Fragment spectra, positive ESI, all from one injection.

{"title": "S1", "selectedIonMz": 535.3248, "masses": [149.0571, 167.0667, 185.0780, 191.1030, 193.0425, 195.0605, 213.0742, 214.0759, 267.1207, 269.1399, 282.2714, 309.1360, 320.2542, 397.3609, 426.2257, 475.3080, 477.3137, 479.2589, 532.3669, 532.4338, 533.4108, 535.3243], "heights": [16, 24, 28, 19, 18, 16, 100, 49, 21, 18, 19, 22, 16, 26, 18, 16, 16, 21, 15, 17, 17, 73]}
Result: Mass differences fit C4H8 to 479.2589. No formula scored well. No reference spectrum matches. RT 9.2 min.

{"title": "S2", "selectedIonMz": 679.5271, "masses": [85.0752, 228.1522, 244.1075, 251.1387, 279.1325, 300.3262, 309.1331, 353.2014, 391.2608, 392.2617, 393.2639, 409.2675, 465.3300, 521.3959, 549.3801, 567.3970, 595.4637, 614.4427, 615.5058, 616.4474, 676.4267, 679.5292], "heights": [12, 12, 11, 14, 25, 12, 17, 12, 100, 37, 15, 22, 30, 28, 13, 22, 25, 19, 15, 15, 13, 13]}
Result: Mass differences fit CH2O2 + H2O to 615.5058. By mass alone: 85.0752 C4H9N2+. No formula scored well. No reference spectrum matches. RT 10.6 min.

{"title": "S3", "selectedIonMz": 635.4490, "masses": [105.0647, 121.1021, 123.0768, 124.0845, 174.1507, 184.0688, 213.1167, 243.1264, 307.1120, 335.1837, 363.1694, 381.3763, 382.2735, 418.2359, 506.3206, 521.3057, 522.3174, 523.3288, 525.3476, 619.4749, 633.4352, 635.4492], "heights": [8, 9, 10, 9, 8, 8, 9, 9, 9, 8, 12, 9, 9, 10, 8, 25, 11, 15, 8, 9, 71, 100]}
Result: By mass alone: 121.1021 C9H13+, 105.0647 C3H9N2O2+. No formula scored well. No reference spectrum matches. RT 10.4 min.

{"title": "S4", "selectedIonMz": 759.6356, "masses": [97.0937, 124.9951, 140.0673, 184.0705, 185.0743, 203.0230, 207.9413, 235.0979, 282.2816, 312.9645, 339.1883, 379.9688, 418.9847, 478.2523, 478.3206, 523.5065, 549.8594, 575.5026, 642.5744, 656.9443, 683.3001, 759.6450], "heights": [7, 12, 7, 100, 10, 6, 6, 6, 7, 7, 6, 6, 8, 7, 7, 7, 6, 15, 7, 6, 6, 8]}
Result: Ion formula C43H88N2O6P+; adduct and structure open. RT 13.3 min.

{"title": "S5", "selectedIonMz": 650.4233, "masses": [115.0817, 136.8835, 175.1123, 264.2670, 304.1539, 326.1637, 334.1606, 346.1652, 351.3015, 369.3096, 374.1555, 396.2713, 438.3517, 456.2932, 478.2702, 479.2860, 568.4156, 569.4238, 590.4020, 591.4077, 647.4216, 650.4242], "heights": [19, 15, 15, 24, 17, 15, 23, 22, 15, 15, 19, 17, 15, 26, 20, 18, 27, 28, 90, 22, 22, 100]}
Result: Mass differences fit C2H4O2 to 590.4020. No formula scored well. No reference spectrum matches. RT 9.3 min.

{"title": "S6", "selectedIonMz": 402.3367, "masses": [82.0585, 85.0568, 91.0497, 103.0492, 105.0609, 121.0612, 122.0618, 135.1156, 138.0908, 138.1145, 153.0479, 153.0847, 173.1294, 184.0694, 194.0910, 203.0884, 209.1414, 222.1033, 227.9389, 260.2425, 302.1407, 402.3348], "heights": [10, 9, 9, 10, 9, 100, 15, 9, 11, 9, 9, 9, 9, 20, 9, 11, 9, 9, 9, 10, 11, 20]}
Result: Tentative composition C26H44NO2+. Some main peaks are unassigned, so the spectrum may be mixed. RT 8.7 min.

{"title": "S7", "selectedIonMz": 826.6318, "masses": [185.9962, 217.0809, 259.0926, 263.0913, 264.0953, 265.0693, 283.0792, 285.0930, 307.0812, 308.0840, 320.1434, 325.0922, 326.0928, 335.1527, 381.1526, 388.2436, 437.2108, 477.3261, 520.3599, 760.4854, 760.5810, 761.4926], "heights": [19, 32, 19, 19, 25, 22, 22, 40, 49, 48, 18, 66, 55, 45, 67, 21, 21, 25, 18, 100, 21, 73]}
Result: Tentative composition C47H89NO8P+. RT 11.6 min.

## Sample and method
Organism listed for the study: Homo sapiens
Acquired on: maXis
Preparation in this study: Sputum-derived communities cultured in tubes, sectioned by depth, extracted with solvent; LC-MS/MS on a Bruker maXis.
Sample: material: sputum culture section
Data set: 3D WinCF Tubes
Accession: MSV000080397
